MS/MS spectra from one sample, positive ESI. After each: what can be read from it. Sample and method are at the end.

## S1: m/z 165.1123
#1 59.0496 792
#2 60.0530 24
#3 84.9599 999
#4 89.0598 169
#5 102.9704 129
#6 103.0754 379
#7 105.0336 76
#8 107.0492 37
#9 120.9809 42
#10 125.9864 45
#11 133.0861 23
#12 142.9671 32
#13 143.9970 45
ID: Composition C7H17O4+; not identified further. Class: Organooxygen compounds. (p = 1.00). It comes off at 42 s.
Fragment ions: m/z 59.0496 C3H7O+; m/z 89.0598 C4H9O2+ (C3H8O2 lost); m/z 103.0754 C5H11O2+ (C2H6O2 lost)

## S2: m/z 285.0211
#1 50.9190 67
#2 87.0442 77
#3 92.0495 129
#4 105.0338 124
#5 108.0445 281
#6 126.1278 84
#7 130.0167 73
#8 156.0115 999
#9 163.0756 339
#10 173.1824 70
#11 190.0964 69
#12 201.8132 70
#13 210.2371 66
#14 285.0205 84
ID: [M+H]+ of C10H9ClN4O2S; probably Sulfaclozine, Nc1ccc(S(=O)(=O)Nc2cncc(Cl)n2)cc1 or a near isomer. Class: Benzene and substituted derivatives. A better scan would help confirm this. (p = 0.81). It comes off at 162 s.
Ranked candidates for C10H9ClN4O2S [M+H]+: Sulfachloropyridazine, Nc1ccc(S(=O)(=O)Nc2ccc(Cl)nn2)cc1, p=30%; Sulfaclozine, Nc1ccc(S(=O)(=O)Nc2cncc(Cl)n2)cc1, p=28%; sulfachlorpyrazine, Nc1ccc(S(=O)(=O)Nc2cnc(Cl)cn2)cc1, p=3%; other, p=39%
Fragment ions: m/z 87.0442 C4H7O2+; m/z 92.0495 C6H6N+; m/z 105.0338 C7H5O+; m/z 108.0445 C6H6NO+; m/z 130.0167 C4H5ClN3+; m/z 156.0115 C6H6NO2S+; m/z 285.0205 C10H10ClN4O2S+ precursor

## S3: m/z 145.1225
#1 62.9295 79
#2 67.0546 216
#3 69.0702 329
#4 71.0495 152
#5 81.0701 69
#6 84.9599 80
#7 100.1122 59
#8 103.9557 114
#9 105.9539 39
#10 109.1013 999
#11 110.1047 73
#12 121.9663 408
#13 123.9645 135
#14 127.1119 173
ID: C8H17O2+; most likely C8H16O2 as [M+H]+. No structure assigned. (p = 0.88). It comes off at 143 s.
Fragment ions: m/z 67.0546 C5H7+ (C3H10O2 lost); m/z 69.0702 C5H9+ (C3H8O2 lost); m/z 71.0495 C4H7O+ (C4H10O lost); m/z 81.0701 C6H9+ (C2H8O2 lost); m/z 109.1013 C8H13+ (2 H2O lost); m/z 127.1119 C8H15O+ (H2O lost)

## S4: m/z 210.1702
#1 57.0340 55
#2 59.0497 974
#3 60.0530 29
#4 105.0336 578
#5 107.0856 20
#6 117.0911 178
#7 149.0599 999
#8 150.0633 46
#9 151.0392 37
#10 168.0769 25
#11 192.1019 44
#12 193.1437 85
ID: C9H24NO4+; most likely C9H20O4 as [M+NH4]+. No structure assigned. It comes off at 124 s.

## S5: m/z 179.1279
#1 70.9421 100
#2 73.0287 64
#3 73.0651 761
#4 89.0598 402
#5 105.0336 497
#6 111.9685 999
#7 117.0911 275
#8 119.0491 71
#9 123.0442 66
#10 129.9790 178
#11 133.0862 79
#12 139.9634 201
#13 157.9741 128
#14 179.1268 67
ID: Composition C8H19O4+; not identified further. Some main peaks are unassigned, so the spectrum may be mixed. It comes off at 95 s.

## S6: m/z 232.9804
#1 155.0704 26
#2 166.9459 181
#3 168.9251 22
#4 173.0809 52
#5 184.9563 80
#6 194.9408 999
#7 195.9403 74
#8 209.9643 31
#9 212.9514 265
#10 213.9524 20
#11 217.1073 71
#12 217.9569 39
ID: Likely inorganic or metal-containing ion. A better scan would help confirm this. (p = 0.78). It comes off at 24 s.

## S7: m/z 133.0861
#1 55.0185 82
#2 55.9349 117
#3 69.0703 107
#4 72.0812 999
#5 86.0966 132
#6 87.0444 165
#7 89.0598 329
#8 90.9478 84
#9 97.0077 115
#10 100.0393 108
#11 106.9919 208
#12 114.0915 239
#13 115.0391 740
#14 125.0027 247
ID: Mass differences fit C2H6O to 87.0444, CH2O2 + H2O to 69.0703. By mass alone: 89.0598 C4H9O2+, 87.0444 C4H7O2+, 72.0812 C4H10N+, 69.0703 C5H9+. Often a marker: 89.0598 (polyethylene glycol unit); isomers are possible. No confident formula. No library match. It comes off at 23 s.

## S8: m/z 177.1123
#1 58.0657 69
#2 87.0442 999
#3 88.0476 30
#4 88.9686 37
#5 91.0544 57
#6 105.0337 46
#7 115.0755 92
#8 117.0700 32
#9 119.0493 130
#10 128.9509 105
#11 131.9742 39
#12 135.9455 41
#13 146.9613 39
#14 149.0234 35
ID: C8H17O4+; most likely C8H16O4 as [M+H]+. No structure assigned. (p = 0.88). It comes off at 146 s.
Ranked candidates for C8H16O4 [M+H]+: 2-(2-ethoxyethoxy)ethyl acetate, CCOCCOCCOC(C)=O, p=13%; other, p=87%
Fragment ions: m/z 87.0442 C4H7O2+ (C4H10O2 lost); m/z 91.0544 C7H7+ (CH10O4 lost); m/z 115.0755 C6H11O2+ (C2H6O2 lost)

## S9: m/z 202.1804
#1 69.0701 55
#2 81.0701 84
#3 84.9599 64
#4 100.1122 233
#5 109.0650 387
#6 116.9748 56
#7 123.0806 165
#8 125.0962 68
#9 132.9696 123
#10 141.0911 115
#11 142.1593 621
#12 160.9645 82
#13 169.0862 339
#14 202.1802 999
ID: C11H24NO2+; most likely C11H23NO2 as [M+H]+. No structure assigned. (p = 0.78). It comes off at 124 s.
Fragment ions: m/z 69.0701 C5H9+; m/z 81.0701 C6H9+; m/z 100.1122 C6H14N+; m/z 109.0650 C7H9O+ (C4H15NO lost); m/z 125.0962 C8H13O+ (C3H11NO lost); m/z 142.1593 C9H20N+ (C2H4O2 lost); m/z 202.1802 C11H24NO2+ precursor

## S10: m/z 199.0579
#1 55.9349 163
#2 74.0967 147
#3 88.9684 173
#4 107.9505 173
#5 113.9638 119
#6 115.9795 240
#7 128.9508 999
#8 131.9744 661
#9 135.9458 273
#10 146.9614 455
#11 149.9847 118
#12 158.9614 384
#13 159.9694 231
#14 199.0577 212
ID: Likely inorganic or metal-containing ion. (p = 0.80). It comes off at 59 s.

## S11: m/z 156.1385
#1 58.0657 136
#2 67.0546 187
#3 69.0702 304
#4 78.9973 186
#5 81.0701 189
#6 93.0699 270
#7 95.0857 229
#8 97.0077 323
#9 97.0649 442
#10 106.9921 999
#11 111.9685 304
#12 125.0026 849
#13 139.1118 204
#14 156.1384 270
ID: Composition C9H18NO+; not identified further. Some main peaks are unassigned, so the spectrum may be mixed. It comes off at 145 s.

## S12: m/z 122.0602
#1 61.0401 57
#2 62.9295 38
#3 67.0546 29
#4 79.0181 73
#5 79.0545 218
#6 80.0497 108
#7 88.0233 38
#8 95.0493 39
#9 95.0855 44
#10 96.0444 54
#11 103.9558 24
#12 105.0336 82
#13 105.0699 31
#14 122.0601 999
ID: Likely Benzamide, NC(=O)c1ccccc1 (C7H7NO, [M+H]+). Class: Benzene and substituted derivatives. (p = 0.84). It comes off at 31 s.
Ranked candidates for C7H7NO [M+H]+: Benzamide, NC(=O)c1ccccc1, p=84%; other, p=16%
Fragment ions: m/z 67.0546 C5H7+ (C2HNO lost); m/z 79.0181 C5H3O+ (C2H5N lost); m/z 79.0545 C6H7+ (HNCO lost); m/z 80.0497 C5H6N+ (C2H2O lost); m/z 95.0493 C6H7O+ (HCN lost); m/z 96.0444 C5H6NO+ (C2H2 lost); m/z 105.0336 C7H5O+ benzoyl; m/z 122.0601 C7H8NO+ precursor

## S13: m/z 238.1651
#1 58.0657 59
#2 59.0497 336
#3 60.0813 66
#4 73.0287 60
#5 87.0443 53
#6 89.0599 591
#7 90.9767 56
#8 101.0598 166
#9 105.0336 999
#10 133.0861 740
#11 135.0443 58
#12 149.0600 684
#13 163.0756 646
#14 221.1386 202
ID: Tentatively 15-Crown-5, C1COCCOCCOCCOCCO1 (C10H20O5, [M+NH4]+). Class: Organooxygen compounds. (p = 0.62). It comes off at 108 s.
Ranked candidates for C10H20O5 [M+NH4]+: 15-Crown-5, C1COCCOCCOCCOCCO1, p=62%; 2-(methoxymethyl)-1,4,7,10-tetraoxacyclododecane, COCC1COCCOCCOCCO1, p=4%; 2-methyl-1,3,6,9,12-pentaoxacyclotetradecane, CC1OCCOCCOCCOCCO1, p=3%; other, p=31%
Fragment ions: m/z 59.0497 C3H7O+; m/z 73.0287 C3H5O2+; m/z 87.0443 C4H7O2+; m/z 89.0599 C4H9O2+; m/z 101.0598 C5H9O2+; m/z 105.0336 C7H5O+; m/z 133.0861 C6H13O3+; m/z 221.1386 C10H21O5+ (NH3 lost)

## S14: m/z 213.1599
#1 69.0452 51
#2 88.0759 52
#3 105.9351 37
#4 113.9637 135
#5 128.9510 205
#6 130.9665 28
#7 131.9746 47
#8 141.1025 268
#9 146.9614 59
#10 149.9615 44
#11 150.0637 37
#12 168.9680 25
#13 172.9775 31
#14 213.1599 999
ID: Tentative composition C11H21N2O2+. It comes off at 20 s.

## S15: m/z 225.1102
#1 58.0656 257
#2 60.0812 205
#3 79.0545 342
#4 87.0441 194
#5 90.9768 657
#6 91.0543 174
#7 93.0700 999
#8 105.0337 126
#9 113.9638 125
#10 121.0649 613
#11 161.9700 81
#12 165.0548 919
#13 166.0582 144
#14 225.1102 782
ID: Tentative composition C10H18NaO4+. This spectrum alone may not be enough to confirm it. (p = 0.78). It comes off at 94 s.
Fragment ions: m/z 79.0545 C6H7+; m/z 87.0441 C4H7O2+; m/z 91.0543 C7H7+; m/z 93.0700 C7H9+; m/z 105.0337 C7H5O+; m/z 121.0649 C8H9O+; m/z 225.1102 C10H18NaO4+ precursor

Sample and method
Acquired on: Q Exactive
Method: C18 positive mode DDA Q Exactive
Run type: blank
Project: Maternal Infant Mouse Antibiotics
